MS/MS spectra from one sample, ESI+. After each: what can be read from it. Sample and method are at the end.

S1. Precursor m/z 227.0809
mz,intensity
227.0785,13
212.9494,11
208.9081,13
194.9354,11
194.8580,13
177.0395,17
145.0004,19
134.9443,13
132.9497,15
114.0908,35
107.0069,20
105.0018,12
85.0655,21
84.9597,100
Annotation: The ion is C11H12N2NaO2+. Another ion of the same compound would help confirm this. Some main peaks are unassigned, so the spectrum may be mixed. Eluted at 332 s.

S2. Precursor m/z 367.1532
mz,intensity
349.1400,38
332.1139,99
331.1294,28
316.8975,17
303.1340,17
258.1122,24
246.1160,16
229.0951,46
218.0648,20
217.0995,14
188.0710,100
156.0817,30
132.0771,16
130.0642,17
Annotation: [M+H]+ of C17H22N2O7; probably 1-beta-D-Glucopyranosyl-L-tryptophan, NC(Cc1cn(C2OC(CO)C(O)C(O)C2O)c2ccccc12)C(=O)O or a near isomer. A better scan would help confirm this. Confidence 0.72. Eluted at 324 s.
Peaks: m/z 349.1400 C17H21N2O6+ (H2O lost); m/z 332.1139 C17H18NO6+ (H2O + NH3 lost); m/z 331.1294 C17H19N2O5+ (2 H2O lost); m/z 303.1340 C16H19N2O4+ (CH2O2 + H2O lost); m/z 258.1122 C15H16NO3+; m/z 229.0951 C10H15NO5+•; m/z 188.0710 C11H10NO2+; m/z 156.0817 C11H10N+
Chance of each structure for C17H22N2O7 [M+H]+: 1-beta-D-Glucopyranosyl-L-tryptophan, NC(Cc1cn(C2OC(CO)C(O)C(O)C2O)c2ccccc12)C(=O)O 0.29; Tryptophan 2-C-mannoside, NC(Cc1c(C2OC(CO)C(O)C(O)C2O)[nH]c2ccccc12)C(=O)O 0.14; NC(Cc1c[nH]c2ccccc12)C(=O)OCC1OC(O)C(O)C(O)C1O 0.03; something else 0.54

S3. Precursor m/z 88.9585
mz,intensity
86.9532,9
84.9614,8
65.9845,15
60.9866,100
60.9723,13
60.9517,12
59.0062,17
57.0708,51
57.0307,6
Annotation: Reads as inorganic or metal-containing ion. Confidence 0.80. Eluted at 323 s.

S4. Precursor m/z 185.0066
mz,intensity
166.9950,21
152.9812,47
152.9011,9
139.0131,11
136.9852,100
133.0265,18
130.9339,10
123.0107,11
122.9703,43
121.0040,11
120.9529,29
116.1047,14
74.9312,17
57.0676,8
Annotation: Reads as inorganic or metal-containing ion. Confidence 0.80. Eluted at 303 s.

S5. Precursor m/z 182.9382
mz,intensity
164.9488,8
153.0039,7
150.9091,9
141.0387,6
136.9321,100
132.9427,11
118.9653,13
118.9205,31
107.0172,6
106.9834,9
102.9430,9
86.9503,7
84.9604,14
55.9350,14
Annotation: Ion formula probably C5H2ClNaO2P+. A better scan would help confirm this. Confidence 0.68. Eluted at 324 s.

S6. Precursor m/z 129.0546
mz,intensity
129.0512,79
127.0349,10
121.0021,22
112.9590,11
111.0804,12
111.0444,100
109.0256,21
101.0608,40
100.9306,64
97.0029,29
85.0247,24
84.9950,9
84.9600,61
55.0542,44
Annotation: Mass differences fit H2O to 111.0444, C2H2O3 to 55.0542. No formula scored well. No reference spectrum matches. Eluted at 332 s.

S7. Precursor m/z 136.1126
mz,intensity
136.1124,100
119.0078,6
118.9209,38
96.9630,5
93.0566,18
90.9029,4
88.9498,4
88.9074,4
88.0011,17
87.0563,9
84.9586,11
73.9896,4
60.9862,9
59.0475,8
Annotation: Ion formula probably C9H14N+. Eluted at 315 s.

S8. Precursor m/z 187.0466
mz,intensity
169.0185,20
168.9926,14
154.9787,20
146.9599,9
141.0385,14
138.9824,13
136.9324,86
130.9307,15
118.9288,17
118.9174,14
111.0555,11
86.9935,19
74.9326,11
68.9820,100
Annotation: No formula scored well. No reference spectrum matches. Eluted at 321 s.

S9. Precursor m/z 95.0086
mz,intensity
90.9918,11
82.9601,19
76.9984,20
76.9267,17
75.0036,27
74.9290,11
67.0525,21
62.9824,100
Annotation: Mass differences fit H2O to 76.9984, CH4O to 62.9824. No formula scored well. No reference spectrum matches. Eluted at 328 s.

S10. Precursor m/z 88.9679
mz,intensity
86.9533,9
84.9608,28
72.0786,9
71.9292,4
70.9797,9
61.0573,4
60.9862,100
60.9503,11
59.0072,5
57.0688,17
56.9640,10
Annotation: Reads as inorganic or metal-containing ion. Confidence 0.80. Eluted at 298 s.

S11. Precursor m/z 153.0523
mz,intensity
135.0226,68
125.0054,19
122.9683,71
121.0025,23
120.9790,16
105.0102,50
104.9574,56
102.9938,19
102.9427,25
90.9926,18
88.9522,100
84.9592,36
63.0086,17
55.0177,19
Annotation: Ion formula probably C6H10NaO3+. A better scan would help confirm this. Some main peaks are unassigned, so the spectrum may be mixed. Eluted at 320 s.

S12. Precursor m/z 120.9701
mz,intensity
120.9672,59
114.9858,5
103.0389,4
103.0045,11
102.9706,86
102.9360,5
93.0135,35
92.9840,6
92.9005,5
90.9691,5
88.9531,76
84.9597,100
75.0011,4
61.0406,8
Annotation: Reads as inorganic or metal-containing ion. Confidence 0.80. Eluted at 299 s.

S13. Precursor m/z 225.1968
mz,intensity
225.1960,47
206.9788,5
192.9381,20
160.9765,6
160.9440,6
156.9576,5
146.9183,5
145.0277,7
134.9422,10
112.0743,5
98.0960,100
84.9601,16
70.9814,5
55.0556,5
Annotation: Ion formula probably C13H25N2O+. Confidence 0.59. Eluted at 320 s.
Peaks: m/z 225.1960 precursor; m/z 98.0960 C6H12N+

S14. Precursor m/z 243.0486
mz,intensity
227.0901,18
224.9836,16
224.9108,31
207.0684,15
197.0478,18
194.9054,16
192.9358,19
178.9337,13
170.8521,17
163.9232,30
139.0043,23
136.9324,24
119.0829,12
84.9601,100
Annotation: Reads as inorganic or metal-containing ion. Confidence 0.65. Eluted at 326 s.

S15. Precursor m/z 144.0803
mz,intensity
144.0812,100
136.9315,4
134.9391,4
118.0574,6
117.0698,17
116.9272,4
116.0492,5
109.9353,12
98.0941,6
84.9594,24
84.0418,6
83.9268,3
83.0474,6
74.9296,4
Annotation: Mass differences fit HCN to 117.0698, C2H4 to 116.0492. No formula scored well. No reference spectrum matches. Eluted at 331 s.

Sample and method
Organism: Mus musculus
MS platform: 6545 Q-TOF LC/MS
Preparation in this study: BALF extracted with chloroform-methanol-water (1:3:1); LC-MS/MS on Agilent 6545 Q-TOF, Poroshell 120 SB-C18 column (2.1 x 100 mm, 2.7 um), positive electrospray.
Sample metadata: treatment: sham; material: bronchoalveolar lavage fluid; health: ARDS (acute respiratory distress syndrome); latitude and longitude as deposited: 40.00 N, 83.02 W; extract: chloroform-methanol-water (1:3:1)
Data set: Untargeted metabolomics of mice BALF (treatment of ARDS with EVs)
Keywords: BALF, Mouse, ARDS, Lung inflammation, Extracellular vesicles
MassIVE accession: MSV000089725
